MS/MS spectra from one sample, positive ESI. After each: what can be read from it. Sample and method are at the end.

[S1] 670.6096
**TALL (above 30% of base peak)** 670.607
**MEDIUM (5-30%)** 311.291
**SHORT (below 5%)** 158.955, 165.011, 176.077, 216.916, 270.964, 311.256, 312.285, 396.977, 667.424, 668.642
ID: The ion is C42H81NNaO3+. Another ion of the same compound would help confirm this. RT 683 s.

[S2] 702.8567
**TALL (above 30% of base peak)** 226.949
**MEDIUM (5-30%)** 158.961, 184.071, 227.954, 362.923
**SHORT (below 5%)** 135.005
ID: Reads as salt cluster ion (C7H14O21P2Na9+). Confidence 0.82. RT 647 s.

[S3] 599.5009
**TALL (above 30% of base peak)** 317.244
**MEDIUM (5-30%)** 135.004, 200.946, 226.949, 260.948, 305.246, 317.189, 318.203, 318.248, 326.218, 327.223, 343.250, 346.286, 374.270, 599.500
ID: Ion C37H68NaO4+, likely [M+Na]+ of C37H68O4; structure open. Confidence 0.85. RT 643 s.
Peak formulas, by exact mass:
- 599.500 precursor
- 135.004 C5H4NaO3+
Structure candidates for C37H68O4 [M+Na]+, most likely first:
- 8-[(Z)-octadec-9-enoyl]oxynonadec-9-enoic acid, CCCCCCCCC=CCCCCCCCC(=O)OC(C=CCCCCCCCCC)CCCCCCC(=O)O: 0.19
- methyl (Z,12R)-12-[(Z)-octadec-9-enoyl]oxyoctadec-9-enoate, CCCCCCCCC=CCCCCCCCC(=O)OC(CC=CCCCCCCCC(=O)OC)CCCCCC: 0.09
- 9-[(9Z,12Z)-nonadeca-9,12-dienoyl]oxyoctadecanoic acid, CCCCCCC=CCC=CCCCCCCCC(=O)OC(CCCCCCCCC)CCCCCCCC(=O)O: 0.05
- something else: 0.67

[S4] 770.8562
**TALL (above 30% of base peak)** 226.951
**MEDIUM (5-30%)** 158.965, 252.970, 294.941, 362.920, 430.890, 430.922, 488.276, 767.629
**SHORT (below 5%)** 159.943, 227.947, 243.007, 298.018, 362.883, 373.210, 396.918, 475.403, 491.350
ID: Reads as salt cluster ion (C11H7O18F6Na10+). Confidence 0.90. RT 673 s.

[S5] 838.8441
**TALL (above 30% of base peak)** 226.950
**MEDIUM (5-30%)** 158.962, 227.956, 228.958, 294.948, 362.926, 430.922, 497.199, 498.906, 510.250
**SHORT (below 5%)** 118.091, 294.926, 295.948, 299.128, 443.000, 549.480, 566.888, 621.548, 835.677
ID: Reads as salt cluster ion (C12H8O20F6Na11+). Confidence 0.89. RT 671 s.

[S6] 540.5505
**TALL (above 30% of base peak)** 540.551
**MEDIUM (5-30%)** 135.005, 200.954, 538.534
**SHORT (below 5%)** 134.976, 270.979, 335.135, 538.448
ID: Likely inorganic or metal-containing ion. Confidence 0.80. RT 667 s.

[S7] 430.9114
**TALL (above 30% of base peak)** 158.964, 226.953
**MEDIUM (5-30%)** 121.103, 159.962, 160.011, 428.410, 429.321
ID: Likely inorganic or metal-containing ion. Confidence 0.80. RT 676 s.

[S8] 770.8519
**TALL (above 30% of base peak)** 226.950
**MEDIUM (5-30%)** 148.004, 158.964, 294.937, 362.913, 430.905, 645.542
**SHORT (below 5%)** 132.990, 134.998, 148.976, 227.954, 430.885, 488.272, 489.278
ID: Reads as salt cluster ion (C11H7O18F6Na10+). Confidence 0.90. RT 663 s.

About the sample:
Source given for the study: animalia
Instrument: maXis
Preparation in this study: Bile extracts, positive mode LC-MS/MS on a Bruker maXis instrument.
Method: positive mode LC-MS/MS, maXis
Material: bile
Title: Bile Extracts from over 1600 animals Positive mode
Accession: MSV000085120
